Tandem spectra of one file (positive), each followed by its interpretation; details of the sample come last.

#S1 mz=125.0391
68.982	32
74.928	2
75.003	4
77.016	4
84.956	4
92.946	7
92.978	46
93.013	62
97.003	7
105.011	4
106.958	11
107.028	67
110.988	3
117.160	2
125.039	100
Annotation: Likely aluminium adduct ion: AlC2H10O4+. Estimated probability 0.79. Retention 5.5 min.

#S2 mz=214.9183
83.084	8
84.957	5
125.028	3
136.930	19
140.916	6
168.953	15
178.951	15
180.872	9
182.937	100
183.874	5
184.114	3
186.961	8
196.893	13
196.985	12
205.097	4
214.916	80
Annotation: Reads as inorganic or metal-containing ion. This scan alone may not settle the call. Estimated probability 0.77. Retention 5.5 min.

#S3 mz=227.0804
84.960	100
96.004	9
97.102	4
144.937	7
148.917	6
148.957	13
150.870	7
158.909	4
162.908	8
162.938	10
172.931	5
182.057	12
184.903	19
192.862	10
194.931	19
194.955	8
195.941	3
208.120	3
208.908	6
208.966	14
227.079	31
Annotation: Neutral losses: CH3NO to 182.057. Ion formula probably C11H12N2NaO2+. This scan alone may not settle the call. Some main peaks are unassigned, so the spectrum may be mixed. Retention 5.5 min.

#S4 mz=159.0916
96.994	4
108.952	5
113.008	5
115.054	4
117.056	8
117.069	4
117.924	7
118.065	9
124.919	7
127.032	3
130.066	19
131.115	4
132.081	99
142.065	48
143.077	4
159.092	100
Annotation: Neutral losses: NH3 to 142.065, HCN to 132.081. Peaks explained: 142.065 C10H8N+, 132.081 C9H10N+, 130.066 C9H8N+. C10H11N2+; most likely C10H10N2 as [M+H]+. No structure assigned. Estimated probability 0.79. Retention 5.5 min.
Candidates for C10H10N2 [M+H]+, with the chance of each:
14% 1,2,3,4-tetrahydropyrrolo[2,3-b]indole, c1ccc2c3c([nH]c2c1)NCC3
86% not listed

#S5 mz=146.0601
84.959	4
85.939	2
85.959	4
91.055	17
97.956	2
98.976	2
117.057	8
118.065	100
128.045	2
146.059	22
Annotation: Neutral losses: CO to 118.065. The ion is C9H8NO+. This scan alone may not settle the call. Estimated probability 0.98. Retention 5.5 min.

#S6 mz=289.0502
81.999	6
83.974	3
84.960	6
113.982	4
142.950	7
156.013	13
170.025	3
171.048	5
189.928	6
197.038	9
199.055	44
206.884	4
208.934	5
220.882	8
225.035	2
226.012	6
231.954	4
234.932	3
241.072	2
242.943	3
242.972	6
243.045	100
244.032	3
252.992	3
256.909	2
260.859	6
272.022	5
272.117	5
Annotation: Neutral losses: CH2O2 to 243.045. Ion formula probably C10H13N2O6S+. Estimated probability 0.61. Retention 5.5 min.

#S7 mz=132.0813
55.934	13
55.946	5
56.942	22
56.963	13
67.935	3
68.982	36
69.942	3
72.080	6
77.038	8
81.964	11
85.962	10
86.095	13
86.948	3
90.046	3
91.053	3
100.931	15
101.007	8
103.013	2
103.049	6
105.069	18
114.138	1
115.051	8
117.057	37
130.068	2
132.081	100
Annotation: Neutral losses: HCN to 105.069. Fragment formulas: 105.069 C8H9+, 91.053 C7H7+, 77.038 C6H5+. The ion is C9H10N+. Retention 5.5 min.

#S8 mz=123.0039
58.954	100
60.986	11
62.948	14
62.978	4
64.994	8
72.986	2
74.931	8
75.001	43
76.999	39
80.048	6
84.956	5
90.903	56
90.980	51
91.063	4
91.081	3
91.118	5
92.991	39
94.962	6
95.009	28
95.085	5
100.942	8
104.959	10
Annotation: Reads as inorganic or metal-containing ion. This scan alone may not settle the call. Estimated probability 0.77. Retention 5.6 min.

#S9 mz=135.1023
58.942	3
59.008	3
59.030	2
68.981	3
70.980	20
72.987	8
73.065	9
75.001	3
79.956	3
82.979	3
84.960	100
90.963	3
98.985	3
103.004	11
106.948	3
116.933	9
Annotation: Ion formula probably C6H15O3+. Some main peaks are unassigned, so the spectrum may be mixed. Retention 5.6 min.

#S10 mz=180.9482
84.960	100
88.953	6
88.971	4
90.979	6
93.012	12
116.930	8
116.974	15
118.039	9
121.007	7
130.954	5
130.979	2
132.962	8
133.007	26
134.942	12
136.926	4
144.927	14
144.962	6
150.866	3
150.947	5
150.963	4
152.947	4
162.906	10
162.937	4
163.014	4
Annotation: Reads as inorganic or metal-containing ion. Estimated probability 0.80. Retention 5.6 min.

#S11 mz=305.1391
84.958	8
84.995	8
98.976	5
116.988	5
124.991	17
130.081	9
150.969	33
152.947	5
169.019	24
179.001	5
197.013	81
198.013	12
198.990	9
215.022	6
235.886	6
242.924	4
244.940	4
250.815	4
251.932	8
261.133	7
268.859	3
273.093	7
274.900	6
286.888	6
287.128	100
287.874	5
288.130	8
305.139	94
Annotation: Neutral losses: H2O to 287.128. Ion formula probably C17H21O5+. Retention 5.6 min.

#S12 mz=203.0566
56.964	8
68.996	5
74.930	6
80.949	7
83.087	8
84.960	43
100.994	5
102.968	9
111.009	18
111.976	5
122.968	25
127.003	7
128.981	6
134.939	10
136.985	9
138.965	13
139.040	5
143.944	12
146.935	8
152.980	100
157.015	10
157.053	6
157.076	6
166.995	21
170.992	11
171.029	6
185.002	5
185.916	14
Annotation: Neutral losses: C2H6O to 157.015. The ion is C8H11O6+. This scan alone may not settle the call. Some main peaks are unassigned, so the spectrum may be mixed. Retention 5.6 min.

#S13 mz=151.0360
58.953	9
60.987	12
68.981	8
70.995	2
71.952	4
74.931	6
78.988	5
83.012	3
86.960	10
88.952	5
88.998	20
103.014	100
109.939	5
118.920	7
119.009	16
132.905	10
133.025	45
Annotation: Neutral losses: H2O to 133.025, CH4O to 119.009. Retention 5.7 min.

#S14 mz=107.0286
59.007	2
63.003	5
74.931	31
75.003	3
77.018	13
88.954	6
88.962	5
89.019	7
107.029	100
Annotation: Neutral losses: H2O to 89.019, CH2O to 77.018. Retention 5.7 min.

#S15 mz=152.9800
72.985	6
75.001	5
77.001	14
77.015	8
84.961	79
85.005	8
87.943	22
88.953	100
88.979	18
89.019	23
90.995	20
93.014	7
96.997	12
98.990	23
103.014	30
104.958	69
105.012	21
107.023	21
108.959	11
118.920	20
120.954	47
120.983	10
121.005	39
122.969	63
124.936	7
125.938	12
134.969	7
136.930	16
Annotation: Reads as inorganic or metal-containing ion. Estimated probability 0.80. Retention 5.7 min.

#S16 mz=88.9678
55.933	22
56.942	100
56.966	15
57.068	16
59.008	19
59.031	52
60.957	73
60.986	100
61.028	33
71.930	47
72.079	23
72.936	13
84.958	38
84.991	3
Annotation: Reads as inorganic or metal-containing ion. Estimated probability 0.80. Retention 5.7 min.

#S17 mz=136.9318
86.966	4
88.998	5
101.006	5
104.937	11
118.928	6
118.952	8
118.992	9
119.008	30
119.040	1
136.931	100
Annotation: Reads as inorganic or metal-containing ion. This scan alone may not settle the call. Estimated probability 0.74. Retention 5.8 min.

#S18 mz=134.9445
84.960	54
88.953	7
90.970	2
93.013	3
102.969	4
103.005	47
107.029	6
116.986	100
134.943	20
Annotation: Reads as inorganic or metal-containing ion. Estimated probability 0.80. Retention 5.8 min.

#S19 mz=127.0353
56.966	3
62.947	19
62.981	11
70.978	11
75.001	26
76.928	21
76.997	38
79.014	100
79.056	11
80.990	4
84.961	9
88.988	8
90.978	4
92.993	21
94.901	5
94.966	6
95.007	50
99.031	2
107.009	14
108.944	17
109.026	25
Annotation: Likely magnesium adduct ion: MgC3H7N2O2+. Estimated probability 0.71. Retention 5.8 min.

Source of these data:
Organism or sample type: Mus musculus
Instrument: 6545 Q-TOF LC/MS
Sample metadata: latitude and longitude as deposited: 40.00 N, 83.02 W; treatment: LPS-induced ARDS, no EV; health: ARDS model; extract: chloroform-methanol-water (1:3:1); material: bronchoalveolar lavage fluid
Study: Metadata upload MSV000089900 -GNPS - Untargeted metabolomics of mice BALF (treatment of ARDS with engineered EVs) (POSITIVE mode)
